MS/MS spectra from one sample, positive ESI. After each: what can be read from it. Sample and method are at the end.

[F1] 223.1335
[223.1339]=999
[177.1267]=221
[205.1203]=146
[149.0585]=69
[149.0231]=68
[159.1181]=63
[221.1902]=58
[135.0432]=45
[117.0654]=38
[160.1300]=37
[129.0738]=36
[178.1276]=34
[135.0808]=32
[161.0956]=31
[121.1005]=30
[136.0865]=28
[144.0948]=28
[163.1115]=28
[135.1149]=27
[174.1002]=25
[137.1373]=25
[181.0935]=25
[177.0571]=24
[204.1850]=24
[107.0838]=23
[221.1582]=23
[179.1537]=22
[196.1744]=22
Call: The ion is C13H19O3+. Eluted at 341 s.

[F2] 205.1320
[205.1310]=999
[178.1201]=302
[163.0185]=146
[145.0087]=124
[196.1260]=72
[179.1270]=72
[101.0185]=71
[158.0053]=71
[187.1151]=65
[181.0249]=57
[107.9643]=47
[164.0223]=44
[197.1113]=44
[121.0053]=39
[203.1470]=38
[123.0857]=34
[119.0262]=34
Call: Tentative composition C10H18N2NaO+. This scan alone may not settle the call. Eluted at 245 s.

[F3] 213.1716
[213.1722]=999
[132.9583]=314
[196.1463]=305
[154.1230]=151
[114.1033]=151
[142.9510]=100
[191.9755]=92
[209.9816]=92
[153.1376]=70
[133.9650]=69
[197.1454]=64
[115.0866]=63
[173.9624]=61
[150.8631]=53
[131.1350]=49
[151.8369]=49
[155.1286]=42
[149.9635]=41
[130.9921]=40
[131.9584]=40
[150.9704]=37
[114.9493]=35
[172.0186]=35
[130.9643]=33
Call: Precursor loses NH3 to 196.1463. Low-mass fragments fit 115.0866 C5H11N2O+. No formula scored well. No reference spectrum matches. Eluted at 94 s.

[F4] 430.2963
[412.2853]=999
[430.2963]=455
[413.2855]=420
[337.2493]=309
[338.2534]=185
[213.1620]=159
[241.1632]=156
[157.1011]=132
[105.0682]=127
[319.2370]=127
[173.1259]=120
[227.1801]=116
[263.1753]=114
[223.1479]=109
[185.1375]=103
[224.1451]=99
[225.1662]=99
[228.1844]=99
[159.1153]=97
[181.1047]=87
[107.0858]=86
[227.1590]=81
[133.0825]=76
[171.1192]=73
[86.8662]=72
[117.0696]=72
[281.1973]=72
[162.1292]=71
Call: The ion is C26H40NO4+. Eluted at 338 s.

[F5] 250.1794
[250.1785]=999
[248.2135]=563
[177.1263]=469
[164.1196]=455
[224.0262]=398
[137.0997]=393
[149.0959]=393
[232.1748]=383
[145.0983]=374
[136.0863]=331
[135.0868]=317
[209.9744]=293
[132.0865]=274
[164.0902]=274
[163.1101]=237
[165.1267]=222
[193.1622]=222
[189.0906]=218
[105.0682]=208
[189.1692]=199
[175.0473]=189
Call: Tentative composition C15H24NO2+. Eluted at 350 s.

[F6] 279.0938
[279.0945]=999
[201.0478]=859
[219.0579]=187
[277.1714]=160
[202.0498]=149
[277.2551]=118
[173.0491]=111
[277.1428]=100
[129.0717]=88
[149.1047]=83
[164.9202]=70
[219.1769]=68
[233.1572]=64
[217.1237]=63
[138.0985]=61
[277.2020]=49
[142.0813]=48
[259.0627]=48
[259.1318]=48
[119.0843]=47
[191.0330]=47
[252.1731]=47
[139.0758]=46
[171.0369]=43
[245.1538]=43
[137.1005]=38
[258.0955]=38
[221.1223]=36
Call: [M+H]+ of C18H15OP; best candidate, uncertain: Triphenylphosphine oxide, O=P(c1ccccc1)(c1ccccc1)c1ccccc1. Eluted at 356 s.

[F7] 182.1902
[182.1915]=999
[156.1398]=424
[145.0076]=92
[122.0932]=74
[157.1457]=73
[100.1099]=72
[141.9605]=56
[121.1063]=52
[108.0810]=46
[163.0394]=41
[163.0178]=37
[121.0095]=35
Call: Tentative composition C12H24N+. This scan alone may not settle the call. Eluted at 240 s.

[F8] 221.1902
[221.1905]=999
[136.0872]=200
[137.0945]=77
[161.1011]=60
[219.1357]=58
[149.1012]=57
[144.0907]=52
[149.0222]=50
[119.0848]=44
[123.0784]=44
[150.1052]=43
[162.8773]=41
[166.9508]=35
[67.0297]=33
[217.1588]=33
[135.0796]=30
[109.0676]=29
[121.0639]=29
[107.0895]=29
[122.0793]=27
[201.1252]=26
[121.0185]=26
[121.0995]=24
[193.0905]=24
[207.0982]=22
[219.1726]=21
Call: C15H25O+; most likely C15H24O as [M+H]+. No structure assigned. Eluted at 312 s.

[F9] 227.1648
[209.1549]=999 "C13H21O2+ (H2O lost)"
[153.0909]=149 "C9H13O2+ (C4H10O lost)"
[210.1573]=106
[112.1108]=64
[125.0952]=64 "C8H13O+"
[153.0548]=57
[225.2034]=57
[182.1572]=53
[179.1045]=49
[180.1531]=46
[119.0848]=46 "C9H11+"
[225.1505]=42
[151.0757]=40
[193.0999]=40
[154.1196]=38
[67.9003]=37
[165.0953]=37
[184.1691]=36
[197.1595]=33
[127.1152]=32
[137.0878]=31
[163.9466]=31
[184.9676]=31
[167.1026]=30
[185.1302]=30
Call: Tentative composition C13H23O3+. This scan alone may not settle the call. Eluted at 315 s.

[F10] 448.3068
[412.2857]=999 "C26H38NO3+ (2 H2O lost)"
[430.2955]=327 "C26H40NO4+ (H2O lost)"
[413.2873]=311
[337.2539]=226 "C24H33O+"
[227.1442]=187 "C16H19O+"
[448.3044]=145 "precursor"
[431.2970]=141
[183.1208]=131
[209.1323]=131 "C16H17+"
[177.1308]=115
[185.1397]=110
[338.2580]=106
[199.1478]=97 "C15H19+"
[225.1662]=93
[414.2909]=87
[226.1624]=79
[158.0794]=76
[228.1808]=76
[161.1422]=74
[253.2004]=74
[109.1021]=72 "C8H13+"
[189.1227]=72
[213.1653]=72 "C16H21+"
[293.2254]=71
[157.1027]=69 "C12H13+"
[295.2023]=69
[211.1501]=67 "C16H19+"
[169.1001]=67
Call: The ion is C26H42NO5+. This scan alone may not settle the call. Eluted at 338 s.
Candidates, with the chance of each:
  7-oxo-glycolithocholate, CC(CCC(=O)NCC(=O)O)C1CCC2C3C(=O)CC4CC(O)CCC4(C)C3CCC12C as [M+H]+ 0.12
  CC(CCC(=O)NCC(=O)O)C1CCC2C3CC(O)C4CC(O)CCC4(C)C3CC(O)C12C as [M+H-H2O]+ 0.07
  something else 0.81

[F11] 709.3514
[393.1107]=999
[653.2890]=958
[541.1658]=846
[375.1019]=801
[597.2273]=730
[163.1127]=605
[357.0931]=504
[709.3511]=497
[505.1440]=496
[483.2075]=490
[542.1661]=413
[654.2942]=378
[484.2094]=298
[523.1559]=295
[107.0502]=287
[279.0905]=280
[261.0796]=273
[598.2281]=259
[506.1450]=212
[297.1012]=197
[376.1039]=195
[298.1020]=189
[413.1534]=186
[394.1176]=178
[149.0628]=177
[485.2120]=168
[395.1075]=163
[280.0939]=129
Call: Precursor loses C4H8 to 653.2890. Low-mass fragments fit 107.0502 C7H7O+. No formula scored well. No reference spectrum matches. Eluted at 343 s.

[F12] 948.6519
[488.2983]=999
[412.2849]=399 "C26H38NO3+"
[430.2952]=346
[931.6255]=252 "C52H87N2O12+ (NH3 lost)"
[466.3146]=250
[489.2994]=187
[413.2863]=134
[932.6257]=132 "C51H86N3O12+ (CH4 lost)"
[483.3438]=117 "C26H47N2O6+"
[448.3048]=116
[337.2531]=111 "C24H33O+"
[948.6486]=105 "precursor"
[431.2963]=92
[933.6237]=59
[504.2643]=54
[414.2903]=51
[467.3195]=51
[449.3102]=41
[468.3227]=35
[934.6401]=34
[484.3466]=32
[319.2440]=31
Call: Tentatively glycocholic acid, CC(CCC(=O)NCC(=O)O)C1CCC2C3C(O)CC4CC(O)CCC4(C)C3CC(O)C12C or a related isomer (C26H43NO6, [2M+NH4]+). Another ion of the same compound would help confirm this. Eluted at 339 s.

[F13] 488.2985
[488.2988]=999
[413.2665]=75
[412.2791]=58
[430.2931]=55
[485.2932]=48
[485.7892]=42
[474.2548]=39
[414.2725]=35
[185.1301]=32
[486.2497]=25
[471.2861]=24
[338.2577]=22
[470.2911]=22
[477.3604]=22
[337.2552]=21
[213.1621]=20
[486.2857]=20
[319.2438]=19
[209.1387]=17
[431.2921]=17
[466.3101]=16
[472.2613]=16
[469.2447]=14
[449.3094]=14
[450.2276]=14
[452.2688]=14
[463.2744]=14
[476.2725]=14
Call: Tentatively glycocholic acid, CC(CCC(=O)NCC(=O)O)C1CCC2C3C(O)CC4CC(O)CCC4(C)C3CC(O)C12C or a related isomer (C26H43NO6, [M+Na]+). Eluted at 338 s.

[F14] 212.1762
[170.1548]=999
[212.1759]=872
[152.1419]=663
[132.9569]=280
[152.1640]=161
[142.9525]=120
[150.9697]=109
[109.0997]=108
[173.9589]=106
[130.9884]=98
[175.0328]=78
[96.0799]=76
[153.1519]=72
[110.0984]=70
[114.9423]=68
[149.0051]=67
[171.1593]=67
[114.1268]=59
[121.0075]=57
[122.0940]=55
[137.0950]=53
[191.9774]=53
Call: Tentative composition C11H22N3O+. This scan alone may not settle the call. Eluted at 253 s.

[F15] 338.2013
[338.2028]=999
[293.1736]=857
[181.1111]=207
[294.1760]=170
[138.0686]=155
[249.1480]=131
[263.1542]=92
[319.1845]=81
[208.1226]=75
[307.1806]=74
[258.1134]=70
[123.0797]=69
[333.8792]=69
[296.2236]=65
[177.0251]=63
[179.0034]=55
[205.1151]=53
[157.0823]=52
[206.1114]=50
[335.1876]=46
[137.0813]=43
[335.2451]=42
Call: [M+H]+ of C15H24N6O3; best candidate, uncertain: C1CN(c2nc(N3CCOCC3)nc(N3CCOCC3)n2)CCO1. What was isolated is the M+1 isotope of that ion. Eluted at 259 s.

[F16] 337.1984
[337.1989]=999 "precursor"
[293.1721]=439 "C13H21N6O2+ (C2H4O lost)"
[138.0671]=166 "C6H8N3O+"
[153.0280]=109
[157.0831]=80
[125.0580]=78
[254.1034]=74
[208.9527]=69
[112.9894]=68
[335.1151]=59
Call: [M+H]+ of C15H24N6O3, probably C1CN(c2nc(N3CCOCC3)nc(N3CCOCC3)n2)CCO1. Eluted at 229 s.
Candidates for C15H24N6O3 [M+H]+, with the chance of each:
  C1CN(c2nc(N3CCOCC3)nc(N3CCOCC3)n2)CCO1 0.71
  something else 0.29

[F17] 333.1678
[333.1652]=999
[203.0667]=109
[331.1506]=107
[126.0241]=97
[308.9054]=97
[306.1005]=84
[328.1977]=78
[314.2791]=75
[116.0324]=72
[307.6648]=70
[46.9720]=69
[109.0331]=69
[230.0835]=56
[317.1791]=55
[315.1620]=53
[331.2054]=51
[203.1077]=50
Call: Tentative composition C17H26NaO5+. This scan alone may not settle the call. Eluted at 334 s.

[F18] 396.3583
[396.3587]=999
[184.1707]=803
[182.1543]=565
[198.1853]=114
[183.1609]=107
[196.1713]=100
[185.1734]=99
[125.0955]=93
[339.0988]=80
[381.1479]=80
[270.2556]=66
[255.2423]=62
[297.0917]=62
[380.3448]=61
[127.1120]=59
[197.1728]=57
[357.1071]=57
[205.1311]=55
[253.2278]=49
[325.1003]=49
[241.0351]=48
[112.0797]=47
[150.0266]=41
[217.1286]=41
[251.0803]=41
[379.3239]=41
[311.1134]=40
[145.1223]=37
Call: Ranked ion formulas (unconfirmed): C23H46N3O2+ (score 0.33, explains 61%). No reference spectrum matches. Eluted at 358 s.

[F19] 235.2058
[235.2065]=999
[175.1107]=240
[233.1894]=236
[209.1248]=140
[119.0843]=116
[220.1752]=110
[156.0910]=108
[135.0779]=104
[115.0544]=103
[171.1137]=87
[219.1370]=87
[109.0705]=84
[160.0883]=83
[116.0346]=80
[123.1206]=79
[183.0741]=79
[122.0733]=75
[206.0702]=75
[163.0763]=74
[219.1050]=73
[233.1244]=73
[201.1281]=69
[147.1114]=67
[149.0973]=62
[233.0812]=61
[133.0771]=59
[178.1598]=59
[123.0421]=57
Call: Tentative composition C16H27O+. This scan alone may not settle the call. Eluted at 334 s.

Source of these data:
Sample origin: Tunicata
Mass spectrometer: Bruker Maxis qTOF
Preparation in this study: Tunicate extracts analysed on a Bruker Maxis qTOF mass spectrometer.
Run details: method: Bruker Maxis qTOF; setting: South Africa marine collection; material: tunicate extract
Data set: South African Tunicate Collection
Keywords: Tunicates
